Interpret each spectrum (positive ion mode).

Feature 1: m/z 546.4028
85.1014 19 C6H13+
87.0443 9 C4H7O2+
89.0599 100
104.1076 4
119.0857 3
121.0649 39 C8H9O+
133.0862 64
146.9815 6
147.0806 9 C10H11O+
149.0966 6 C10H13O+
163.1118 4 C11H15O+
165.0913 24 C10H13O2+
177.1131 15
199.0880 4
209.1177 10 C12H17O3+
247.2061 28 C17H27O+
291.2321 34 C19H31O2+
379.7239 4
403.2335 19 C20H35O8+
410.2129 6
504.4765 4
529.3748 27 C29H53O8+ loss of NH3
Assignment: [M+NH4]+ of C29H52O8; a weak lead is CCCCCCCCCc1ccc(OCCOCCOCCOCCOCCOCCOCCO)cc1 or something close to it. Retention 6.7 min.
Structure candidates for C29H52O8 [M+NH4]+, most likely first: CCCCCCCCCc1ccc(OCCOCCOCCOCCOCCOCCOCCO)cc1: 0.22; CCCCCCC(C)(C)c1ccc(OCCOCCOCCOCCOCCOCCOCCO)cc1: 0.18; something else: 0.60

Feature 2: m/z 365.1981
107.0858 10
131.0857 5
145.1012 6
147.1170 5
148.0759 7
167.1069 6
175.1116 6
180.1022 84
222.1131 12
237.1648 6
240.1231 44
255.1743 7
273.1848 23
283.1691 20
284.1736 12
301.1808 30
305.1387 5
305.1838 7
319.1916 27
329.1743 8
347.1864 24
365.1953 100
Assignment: Best ion formula, uncertain: C20H29O6+. This scan alone may not settle the call. Retention 3.3 min.

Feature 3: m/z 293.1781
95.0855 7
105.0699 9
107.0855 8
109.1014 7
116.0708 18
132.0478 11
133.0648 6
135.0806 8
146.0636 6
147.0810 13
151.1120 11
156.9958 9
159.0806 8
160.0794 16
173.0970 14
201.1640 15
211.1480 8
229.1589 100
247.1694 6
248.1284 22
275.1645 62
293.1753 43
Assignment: By mass alone: 109.1014 C8H13+, 107.0855 C8H11+, 105.0699 C8H9+, 95.0855 C7H11+. Retention 2.9 min.

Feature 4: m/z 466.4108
83.0855 3
85.1015 14 C6H13+
89.0599 100
97.1014 4
133.0861 52
151.0961 6 C6H15O4+
177.1126 6
195.1235 4
226.1157 3
239.1491 28 C10H23O6+
247.2372 3
299.2952 4
306.0898 3
449.3837 23 C25H53O6+ loss of NH3
Assignment: [M+NH4]+ of C25H52O6; a weak lead is CCCCCCCCCCCCCCCOCCOCCOCCOCCOCCO or something close to it. Retention 7.7 min.
Structure candidates for C25H52O6 [M+NH4]+, most likely first: CCCCCCCCCCCCCCCOCCOCCOCCOCCOCCO: 0.53; something else: 0.47

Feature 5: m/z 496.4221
83.0856 2
85.1014 12 C6H13+
87.0443 3
89.0599 100
97.1013 4
111.1166 2
117.0909 2
133.0861 57
177.1123 15
195.1234 2
239.1491 3
283.1755 30 C12H27O7+
285.2792 4
329.3053 2
479.3951 17 C26H55O7+ loss of NH3
Assignment: C26H58NO7+; most likely C26H54O7 as [M+NH4]+. No structure assigned. Retention 7.5 min.
Structure candidates for C26H54O7 [M+NH4]+, most likely first: 3,6,9,12,15,18-Hexaoxadotriacontan-1-ol, CCCCCCCCCCCCCCOCCOCCOCCOCCOCCOCCO: 0.30; CCCCCCCCCCCCC(C)OCCOCCOCCOCCOCCOCCO (in silico): 0.07; something else: 0.63

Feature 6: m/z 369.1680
81.0700 3
93.0701 2
95.0855 2
107.0858 3
121.1009 3
133.1009 3
147.1167 3
160.1196 2
242.1988 4
252.1843 2
270.1945 7
287.2022 3
287.2389 2
288.2043 11
305.2115 2
306.2133 11
334.2104 7
345.3080 3
351.1571 95 C20H24NaO4+ loss of H2O
351.2267 4
352.2242 2
369.1677 100 C20H26NaO5+ (precursor)
Assignment: Best ion formula, uncertain: C20H26NaO5+. Retention 3.9 min.

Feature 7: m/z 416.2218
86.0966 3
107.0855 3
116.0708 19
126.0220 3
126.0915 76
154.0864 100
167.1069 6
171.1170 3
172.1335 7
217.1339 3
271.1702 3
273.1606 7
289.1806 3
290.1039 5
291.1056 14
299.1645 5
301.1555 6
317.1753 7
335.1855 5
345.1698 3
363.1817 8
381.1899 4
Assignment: By mass alone: 172.1335 C9H18NO2+, 154.0864 C8H12NO2+, 126.0915 C7H12NO+, 116.0708 C5H10NO2+. Candidate ion formulas, none certain: C19H34N3O5S+ 0.48. Retention 2.9 min.

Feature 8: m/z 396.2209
105.0370 3
173.0960 2
209.1325 8 C16H17+
211.1122 18 C15H15O+
225.1279 2
249.1642 11 C19H21+
250.1717 2
267.1747 100 C19H23O+
295.1702 4
297.1675 8 C20H25S+ loss of CH9NO4
313.1801 27 C20H25O3+ loss of CH9NOS
315.1779 20 C20H27OS+ loss of CH7NO3
343.1734 9 C21H27O2S+ loss of 2 H2O + NH3
355.1885 2
361.1835 45 C21H29O3S+ loss of H2O + NH3
Assignment: C21H34NO4S+; most likely C21H30O4S as [M+NH4]+. No structure assigned. Retention 4.3 min.

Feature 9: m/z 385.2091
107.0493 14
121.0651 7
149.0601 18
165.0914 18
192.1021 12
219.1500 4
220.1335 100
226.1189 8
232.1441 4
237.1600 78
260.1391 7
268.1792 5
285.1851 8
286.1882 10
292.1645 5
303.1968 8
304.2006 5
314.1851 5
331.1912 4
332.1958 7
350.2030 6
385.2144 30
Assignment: By mass alone: 121.0651 C8H9O+, 107.0493 C7H7O+. Retention 2.7 min.

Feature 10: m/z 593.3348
180.1021 17 C10H14NO2+
271.1452 4
285.1594 6 C17H21N2O2+
301.1562 5 C17H21N2O3+
343.1660 38 C19H23N2O4+
344.1733 100 C19H24N2O4+•
345.1722 4
468.2505 13 C26H34N3O5+
469.2573 5
593.3340 65 C33H45N4O6+ (precursor)
Assignment: Tentatively Urobilinogen, CCC1=C(C)C(Cc2[nH]c(Cc3[nH]c(CC4NC(=O)C(C)=C4CC)c(C)c3CCC(=O)O)c(CCC(=O)O)c2C)NC1=O (C33H44N4O6, [M+H]+). Retention 3.8 min.
Structure candidates for C33H44N4O6 [M+H]+, most likely first: Urobilinogen, CCC1=C(C)C(Cc2[nH]c(Cc3[nH]c(CC4NC(=O)C(C)=C4CC)c(C)c3CCC(=O)O)c(CCC(=O)O)c2C)NC1=O: 0.60; CCC=C(C)C(Cc1[nH]c(C=C2N=C(CC3NC(=O)C(C)=C3CC)C(C)=C2CCC(=O)O)c(CCC(=O)O)c1C)NC=O: 0.05; something else: 0.35

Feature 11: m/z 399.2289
81.0701 4
83.0217 5
95.0858 2
107.0493 18 C7H7O+
108.0810 18 C7H10N+
109.1016 2
126.0913 4 C7H12NO+
145.1014 2
150.0915 19 C9H12NO+
166.0871 2
168.1021 100 C9H14NO2+
180.1026 5 C10H14NO2+
183.1201 3
214.1230 15 C14H16NO+
256.1339 5 C16H18NO2+
274.1441 62 C16H20NO3+
275.1756 22 C16H23N2O2+
293.1862 35 C16H25N2O3+
301.1568 4
339.1989 9
381.2167 5 C23H29N2O3+ loss of H2O
399.2276 55 C23H31N2O4+ (precursor)
Assignment: C23H31N2O4+; most likely C23H30N2O4 as [M+H]+. No structure assigned. Retention 3.9 min.

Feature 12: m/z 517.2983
86.0968 2 C5H12N+
100.9593 2
107.0862 2 C8H11+
116.0707 4 C5H10NO2+
126.0221 20
126.0665 3 C5H8N3O+
138.0528 3 C5H9NNaO2+
145.1016 3 C11H13+
159.1174 3 C12H15+
172.1204 2
208.0640 4 C13H8N2O+•
224.1270 3
270.1116 4
277.1900 9 C14H26N2NaO2+
320.2450 3
323.1953 8 C15H28N2NaO4+
338.2588 7 C22H32N3+
420.2481 23
463.2736 14
481.2747 5
499.2875 4 C25H40N4NaO5+ loss of H2O
517.3002 100 C25H42N4NaO6+ (precursor)
Assignment: Best ion formula, uncertain: C25H42N4NaO6+. Retention 3.0 min.

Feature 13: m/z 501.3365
81.0702 3
95.0857 3
107.0858 3
109.1014 3
121.1011 3
126.0221 45 C2H8NO3S+
135.1172 5 C10H15+
147.1171 3
149.1327 3
163.1485 2
177.1268 2
189.1642 3
208.0637 3
213.1648 3
215.1792 2
276.1269 2
304.1602 2
323.2744 17 C24H35+
341.2853 15 C24H37O+
433.2344 2
466.2989 100 C26H44NO4S+ loss of H2O + NH3
Assignment: [M+NH4]+ of C26H45NO5S, probably Taurolithocholic acid, CC(CCC(=O)NCCS(=O)(=O)O)C1CCC2C3CCC4CC(O)CCC4(C)C3CCC12C. Retention 4.9 min.
Structure candidates for C26H45NO5S [M+NH4]+, most likely first: Taurolithocholic acid, CC(CCC(=O)NCCS(=O)(=O)O)C1CCC2C3CCC4CC(O)CCC4(C)C3CCC12C: 0.73; something else: 0.27

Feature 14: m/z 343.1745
81.0704 9 C6H9+
95.0856 13 C7H11+
107.0857 23 C8H11+
109.1017 8 C8H13+
121.1015 13 C9H13+
125.0963 8 C8H13O+
129.0701 13 C10H9+
133.1016 14 C10H13+
147.1167 15 C11H15+
161.1330 8 C12H17+
177.0735 57 C11H13S+
191.0891 11 C12H15S+
193.1013 11 C15H13+
195.1174 8 C15H15+
202.0831 23
207.1172 8 C16H15+
249.1643 43 C19H21+ loss of C2H6O2S
250.1719 17 C19H22+•
296.1776 9 C20H24O2+•
297.1669 63 C20H25S+ loss of CH2O2
325.1570 13
343.1729 100 C21H27O2S+ (precursor)
Assignment: Best ion formula, uncertain: C21H27O2S+. Retention 4.1 min.

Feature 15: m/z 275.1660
83.0494 4 C5H7O+
95.0855 3 C7H11+
97.0649 8 C6H9O+
107.0493 8 C7H7O+
109.1013 3 C8H13+
133.0650 5 C9H9O+
133.1014 5 C10H13+
147.0806 19 C10H11O+
147.1169 7 C11H15+
159.0805 4 C11H11O+
169.1016 3 C13H13+
171.1171 9 C13H15+
173.0964 3 C12H13O+
173.1328 3 C13H17+
193.1221 5 C12H17O2+ loss of C5H6O
203.1067 4 C13H15O2+ loss of C4H8O
211.1486 7 C16H19+ loss of CH2O2 + H2O
217.1228 4 C14H17O2+ loss of C3H6O
221.1172 14 C13H17O3+ loss of C4H6
229.1590 30 C16H21O+ loss of CH2O2
239.1276 11
275.1646 100 C17H23O3+ (precursor)
Assignment: C17H23O3+; most likely C17H22O3 as [M+H]+. No structure assigned. Retention 2.6 min.
Structure candidates for C17H22O3 [M+H]+, most likely first: Podocarpic acid, CC1(C(=O)O)CCCC2(C)c3cc(O)ccc3CCC12: 0.41; CC12CCCC3(OC1=O)C2CC=C1CC(=O)CCC13C: 0.07; CC12CCC(=O)C=C1CCC1C2=CCCC1(C)C(=O)O: 0.05; 13-Hydroxy-8,11,13-podocarpatrien-18-oic acid, CC1(C(=O)O)CCCC2(C)c3ccc(O)cc3CCC12: 0.03; something else: 0.44

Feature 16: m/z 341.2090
90.9766 20
137.1414 5
323.1986 100 C20H28NaO2+ loss of H2O
332.7244 5
341.2090 77 C20H30NaO3+ (precursor)
Assignment: Best ion formula, uncertain: C20H30NaO3+. Class: Prenol lipids. Retention 6.0 min.

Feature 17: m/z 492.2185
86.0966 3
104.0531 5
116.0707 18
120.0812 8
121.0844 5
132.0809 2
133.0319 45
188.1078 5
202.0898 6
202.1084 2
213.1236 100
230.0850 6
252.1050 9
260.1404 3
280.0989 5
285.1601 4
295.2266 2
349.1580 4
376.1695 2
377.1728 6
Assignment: By mass alone: 120.0812 C8H10N+, 116.0707 C5H10NO2+. Retention 2.5 min.

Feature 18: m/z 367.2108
95.0856 9 C7H11+
107.0855 9 C8H11+
159.1167 7 C12H15+
197.1326 7 C15H17+
199.1477 8 C15H19+
239.1798 15 C18H23+
254.0825 77
257.1904 12 C18H25O+
267.1750 21 C19H23O+
268.1779 25
270.1097 8 C13H18O6+•
273.1858 9 C18H25O2+ loss of C2H6O4
277.1429 8 C16H21O4+ loss of C4H10O2
285.1852 30 C19H25O2+ loss of CH6O4
286.1890 13
303.1947 25 C19H27O3+ loss of CH2O2 + H2O
313.1798 24 C20H25O3+ loss of 3 H2O
314.1848 8
331.1912 29 C20H27O4+ loss of 2 H2O
332.1944 13
349.2006 19 C20H29O5+ loss of H2O
367.2106 100 C20H31O6+ (precursor)
Assignment: Best ion formula, uncertain: C20H31O6+. Retention 3.1 min.

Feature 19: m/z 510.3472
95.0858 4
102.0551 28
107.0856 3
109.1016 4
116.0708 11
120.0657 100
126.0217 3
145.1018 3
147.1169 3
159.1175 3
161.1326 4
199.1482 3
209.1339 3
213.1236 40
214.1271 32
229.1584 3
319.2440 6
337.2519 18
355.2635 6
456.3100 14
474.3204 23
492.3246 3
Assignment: By mass alone: 120.0657 C4H10NO3+, 116.0708 C5H10NO2+, 102.0551 C4H8NO2+. Retention 3.3 min.

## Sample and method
Organism or sample type: Mus musculus
Mass spectrometer: Q Exactive
Run details: material: feces
Project: IHCair BSH mouse fecal QE
